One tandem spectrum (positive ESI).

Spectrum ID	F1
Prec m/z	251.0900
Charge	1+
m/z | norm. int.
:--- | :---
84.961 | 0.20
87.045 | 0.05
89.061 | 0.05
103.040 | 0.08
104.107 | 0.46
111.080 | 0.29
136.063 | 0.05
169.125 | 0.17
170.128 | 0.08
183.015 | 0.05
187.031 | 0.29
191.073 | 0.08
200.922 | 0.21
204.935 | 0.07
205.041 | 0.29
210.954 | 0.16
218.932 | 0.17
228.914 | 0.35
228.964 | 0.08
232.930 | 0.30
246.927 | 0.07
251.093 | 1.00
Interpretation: Low-mass fragments fit 104.107 C5H14NO+, 103.040 C4H7O3+, 89.061 C4H9O2+. Possible markers: 104.107 (choline). It comes off at 1.0 min.

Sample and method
Species: Zea mays with Bacillus subtilis
Acquired on: Q-Exactive
Study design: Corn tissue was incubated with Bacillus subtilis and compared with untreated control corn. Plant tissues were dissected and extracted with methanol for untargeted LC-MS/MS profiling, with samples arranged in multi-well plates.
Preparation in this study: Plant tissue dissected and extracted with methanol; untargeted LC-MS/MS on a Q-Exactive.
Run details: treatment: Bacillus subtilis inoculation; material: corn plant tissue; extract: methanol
Study: Corn-Bacillus Interaction V
